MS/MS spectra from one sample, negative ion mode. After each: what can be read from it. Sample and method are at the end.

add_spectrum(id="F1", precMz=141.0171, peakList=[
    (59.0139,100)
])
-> Tentative composition C4H6NaO4-. This ion alone may not settle the call. (p = 0.88). RT = 13.8 min Energy setting: 77.
Peaks:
  59.0139 = C2H3O2-

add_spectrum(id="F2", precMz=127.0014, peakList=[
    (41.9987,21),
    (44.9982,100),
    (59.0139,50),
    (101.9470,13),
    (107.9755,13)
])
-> Reads as salt cluster ion (C3H4O4Na-). (p = 0.97). RT = 13.9 min Energy setting: 77.

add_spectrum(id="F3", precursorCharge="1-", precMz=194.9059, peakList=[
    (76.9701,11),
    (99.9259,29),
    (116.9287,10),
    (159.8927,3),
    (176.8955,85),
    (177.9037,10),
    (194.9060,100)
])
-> Likely inorganic or metal-containing ion. (p = 0.80). RT = 13.7 min Energy setting: 77.

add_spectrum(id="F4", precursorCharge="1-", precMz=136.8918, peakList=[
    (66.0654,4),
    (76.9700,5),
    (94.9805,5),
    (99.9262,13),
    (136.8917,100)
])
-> Likely inorganic or metal-containing ion. This scan alone may not settle the call. (p = 0.78) The spectrum may be mixed. RT = 13.7 min Energy setting: 77.

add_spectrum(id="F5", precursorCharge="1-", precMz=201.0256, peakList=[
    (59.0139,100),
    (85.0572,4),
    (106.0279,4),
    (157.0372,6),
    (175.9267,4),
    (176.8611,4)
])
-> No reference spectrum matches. Tentative formulas, best first: C5H13O4S2- (59% of fragment height). RT = 13.9 min Energy setting: 77.

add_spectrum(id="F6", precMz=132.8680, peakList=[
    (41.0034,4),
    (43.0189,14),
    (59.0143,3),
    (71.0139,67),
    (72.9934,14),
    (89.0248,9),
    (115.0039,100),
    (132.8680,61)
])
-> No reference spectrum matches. No confident formula. The spectrum may be mixed. RT = 13.7 min Energy setting: 77.

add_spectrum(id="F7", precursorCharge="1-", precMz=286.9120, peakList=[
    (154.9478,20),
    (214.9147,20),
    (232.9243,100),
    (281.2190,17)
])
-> Likely inorganic or metal-containing ion. This scan alone may not settle the call. (p = 0.78). RT = 13.8 min Energy setting: 77.

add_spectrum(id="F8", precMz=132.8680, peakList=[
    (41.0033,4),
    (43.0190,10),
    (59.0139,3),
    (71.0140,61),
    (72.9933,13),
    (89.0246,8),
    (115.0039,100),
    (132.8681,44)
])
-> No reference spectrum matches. No confident formula. The spectrum may be mixed. RT = 13.8 min Energy setting: 77.

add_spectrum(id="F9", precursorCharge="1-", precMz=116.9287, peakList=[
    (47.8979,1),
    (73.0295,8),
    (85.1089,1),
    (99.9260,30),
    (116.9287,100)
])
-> Likely inorganic or metal-containing ion. (p = 0.65). RT = 13.8 min Energy setting: 77.

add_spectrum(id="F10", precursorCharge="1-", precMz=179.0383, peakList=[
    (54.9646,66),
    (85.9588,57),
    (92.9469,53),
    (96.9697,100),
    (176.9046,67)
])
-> Likely inorganic or metal-containing ion. (p = 0.65). RT = 13.8 min Energy setting: 77.

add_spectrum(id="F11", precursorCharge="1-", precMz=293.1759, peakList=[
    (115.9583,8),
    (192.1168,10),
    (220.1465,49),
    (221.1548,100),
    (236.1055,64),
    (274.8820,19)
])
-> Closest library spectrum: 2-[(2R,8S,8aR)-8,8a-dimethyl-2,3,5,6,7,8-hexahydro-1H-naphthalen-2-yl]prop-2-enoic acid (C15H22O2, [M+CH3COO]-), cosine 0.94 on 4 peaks; too weak to name it. Tentative formulas, best first: C17H25O4- (71% of fragment height). RT = 13.7 min Energy setting: 77.

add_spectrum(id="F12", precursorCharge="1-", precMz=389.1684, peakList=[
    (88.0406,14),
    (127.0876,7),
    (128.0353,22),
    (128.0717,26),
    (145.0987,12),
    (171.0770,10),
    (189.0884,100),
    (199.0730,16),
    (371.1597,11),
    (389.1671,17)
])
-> [M-H]- of C15H26N4O8; probably alanyl-gamma-glutamyl-meso-diaminopimelic acid, CC(N)C(=O)NC(CCC(=O)NC(CCCC(N)C(=O)O)C(=O)O)C(=O)O or a near isomer. (p = 0.75). RT = 13.9 min Energy setting: 77.
Candidates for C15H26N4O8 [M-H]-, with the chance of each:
  alanyl-gamma-glutamyl-meso-diaminopimelic acid, CC(N)C(=O)NC(CCC(=O)NC(CCCC(N)C(=O)O)C(=O)O)C(=O)O, p=75%
  CC(N)C(=O)NC(CCC(=O)O)C(=O)NC(CCCC(N)C(=O)O)C(=O)O, p=5%
  other, p=20%
Peaks:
  88.0406 = C3H6NO2-
  127.0876 = C6H11N2O-
  128.0353 = C5H6NO3-
  128.0717 = C6H10NO2-
  145.0987 = C6H13N2O2-
  171.0770 = C7H11N2O3-
  189.0884 = C7H13N2O4-
  199.0730 = C8H11N2O4-
  389.1671 = precursor

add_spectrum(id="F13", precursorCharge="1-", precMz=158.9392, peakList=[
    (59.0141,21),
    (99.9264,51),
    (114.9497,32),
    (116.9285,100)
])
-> Likely inorganic or metal-containing ion. (p = 0.80). RT = 13.7 min Energy setting: 77.

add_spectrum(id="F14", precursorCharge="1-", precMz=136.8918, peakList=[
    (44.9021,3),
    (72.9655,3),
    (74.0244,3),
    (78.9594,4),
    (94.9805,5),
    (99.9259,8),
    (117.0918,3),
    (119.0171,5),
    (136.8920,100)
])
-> Likely inorganic or metal-containing ion. (p = 0.80) The spectrum may be mixed. RT = 13.9 min Energy setting: 77.

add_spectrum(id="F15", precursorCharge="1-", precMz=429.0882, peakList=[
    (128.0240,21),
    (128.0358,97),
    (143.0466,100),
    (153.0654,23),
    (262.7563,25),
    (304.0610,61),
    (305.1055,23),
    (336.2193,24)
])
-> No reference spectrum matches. No confident formula. RT = 13.9 min Energy setting: 77.

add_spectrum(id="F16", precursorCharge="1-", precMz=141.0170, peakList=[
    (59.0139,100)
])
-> Tentative composition C4H6NaO4-. This ion alone may not settle the call. (p = 0.87). RT = 13.8 min Energy setting: 77.
Peaks:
  59.0139 = C2H3O2-

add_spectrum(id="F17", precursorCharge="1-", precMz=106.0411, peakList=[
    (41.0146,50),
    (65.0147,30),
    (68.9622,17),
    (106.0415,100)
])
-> Ion C5H4N3-, likely [M-H]- of C5H5N3; structure open. (p = 0.89). RT = 13.8 min Energy setting: 77.
Peaks:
  65.0147 = C3HN2-
  106.0415 = precursor

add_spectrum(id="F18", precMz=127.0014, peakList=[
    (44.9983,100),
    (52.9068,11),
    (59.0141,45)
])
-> Reads as salt cluster ion (C3H4O4Na-). This scan alone may not settle the call. (p = 0.95). RT = 13.8 min Energy setting: 77.

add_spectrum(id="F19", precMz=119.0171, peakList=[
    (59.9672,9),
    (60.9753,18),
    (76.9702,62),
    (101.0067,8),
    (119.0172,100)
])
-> Tentative composition C4H7O2S-. Likely class: Sulfonyls. (p = 0.51). RT = 13.8 min Energy setting: 77.
Peaks:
  60.9753 = CHOS-
  76.9702 = CHO2S-
  101.0067 = C4H5OS-
  119.0172 = precursor

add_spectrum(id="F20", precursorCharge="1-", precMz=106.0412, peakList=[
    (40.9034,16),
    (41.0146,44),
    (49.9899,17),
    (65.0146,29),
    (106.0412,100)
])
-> Ion C5H4N3-, likely [M-H]- of C5H5N3; structure open. (p = 0.90). RT = 13.9 min Energy setting: 77.
Peaks:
  65.0146 = C3HN2-
  106.0412 = precursor

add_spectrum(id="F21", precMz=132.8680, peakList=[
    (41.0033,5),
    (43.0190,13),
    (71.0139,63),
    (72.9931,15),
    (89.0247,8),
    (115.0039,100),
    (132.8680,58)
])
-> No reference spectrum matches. No confident formula. The spectrum may be mixed. RT = 13.8 min Energy setting: 77.

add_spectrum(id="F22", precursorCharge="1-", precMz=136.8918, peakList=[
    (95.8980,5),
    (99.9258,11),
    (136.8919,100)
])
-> Likely inorganic or metal-containing ion. This scan alone may not settle the call. (p = 0.78) The spectrum may be mixed. RT = 13.8 min Energy setting: 77.

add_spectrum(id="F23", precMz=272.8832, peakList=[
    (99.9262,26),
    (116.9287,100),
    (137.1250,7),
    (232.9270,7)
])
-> Likely inorganic or metal-containing ion. (p = 0.65). RT = 13.8 min Energy setting: 77.

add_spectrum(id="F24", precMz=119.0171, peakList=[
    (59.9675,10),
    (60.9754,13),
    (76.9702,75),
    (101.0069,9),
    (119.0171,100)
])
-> Tentative composition C4H7O2S-. Likely class: Sulfonyls. (p = 0.51). RT = 13.7 min Energy setting: 77.
Peaks:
  60.9754 = CHOS-
  76.9702 = CHO2S-
  101.0069 = C4H5OS-
  119.0171 = precursor

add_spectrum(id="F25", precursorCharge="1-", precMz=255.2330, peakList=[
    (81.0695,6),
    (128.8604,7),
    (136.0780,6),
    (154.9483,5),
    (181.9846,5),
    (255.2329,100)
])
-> Tentative composition C16H31O2-. RT = 13.7 min Energy setting: 77.

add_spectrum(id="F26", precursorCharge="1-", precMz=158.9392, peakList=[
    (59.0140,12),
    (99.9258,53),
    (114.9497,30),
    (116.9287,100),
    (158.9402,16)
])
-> Likely inorganic or metal-containing ion. (p = 0.80). RT = 13.8 min Energy setting: 77.

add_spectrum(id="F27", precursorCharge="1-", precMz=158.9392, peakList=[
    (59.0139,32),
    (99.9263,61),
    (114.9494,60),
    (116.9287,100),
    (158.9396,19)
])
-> Likely inorganic or metal-containing ion. (p = 0.80). RT = 13.7 min Energy setting: 77.

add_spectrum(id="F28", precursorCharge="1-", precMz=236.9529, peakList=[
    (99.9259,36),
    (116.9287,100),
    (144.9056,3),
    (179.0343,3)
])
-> Likely metal adduct ion. (p = 0.53). RT = 13.7 min Energy setting: 77.

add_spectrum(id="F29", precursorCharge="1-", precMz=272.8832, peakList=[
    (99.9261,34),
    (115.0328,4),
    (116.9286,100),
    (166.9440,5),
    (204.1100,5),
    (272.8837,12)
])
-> Likely inorganic or metal-containing ion. (p = 0.65). RT = 13.8 min Energy setting: 77.

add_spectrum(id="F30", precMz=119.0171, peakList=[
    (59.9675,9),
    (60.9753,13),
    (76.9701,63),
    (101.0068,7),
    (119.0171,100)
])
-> Tentative composition C4H7O2S-. Likely class: Sulfonyls. (p = 0.51). RT = 13.9 min Energy setting: 77.
Peaks:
  60.9753 = CHOS-
  76.9701 = CHO2S-
  101.0068 = C4H5OS-
  119.0171 = precursor

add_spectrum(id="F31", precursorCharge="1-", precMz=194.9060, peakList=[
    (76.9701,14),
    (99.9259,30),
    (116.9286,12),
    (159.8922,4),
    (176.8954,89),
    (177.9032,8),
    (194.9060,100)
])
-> Likely inorganic or metal-containing ion. (p = 0.80). RT = 13.8 min Energy setting: 77.

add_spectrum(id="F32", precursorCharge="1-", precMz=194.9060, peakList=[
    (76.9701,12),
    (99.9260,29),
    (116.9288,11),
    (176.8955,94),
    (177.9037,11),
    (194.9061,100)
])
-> Likely inorganic or metal-containing ion. (p = 0.80). RT = 13.9 min Energy setting: 77.

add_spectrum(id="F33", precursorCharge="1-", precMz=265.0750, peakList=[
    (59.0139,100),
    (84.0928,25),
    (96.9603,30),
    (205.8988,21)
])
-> Tentative composition C10H17O6S-. (p = 0.59). RT = 13.8 min Energy setting: 77.
Peaks:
  59.0139 = C2H3O2-
  96.9603 = HO4S-

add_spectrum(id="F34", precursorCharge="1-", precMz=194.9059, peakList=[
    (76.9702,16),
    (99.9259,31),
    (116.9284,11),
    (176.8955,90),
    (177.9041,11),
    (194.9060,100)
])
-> Likely inorganic or metal-containing ion. (p = 0.80). RT = 13.8 min Energy setting: 77.

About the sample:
Source: Escherichia coli
Acquired on: Thermo Orbitrap Exploris 240
Sample metadata: material: bacterial cell pellet; time: 2 h; treatment: untreated growth control; strain: clinical isolate; timepoint: 2h; sample source: E coli bacteria medium supernatant
Dataset: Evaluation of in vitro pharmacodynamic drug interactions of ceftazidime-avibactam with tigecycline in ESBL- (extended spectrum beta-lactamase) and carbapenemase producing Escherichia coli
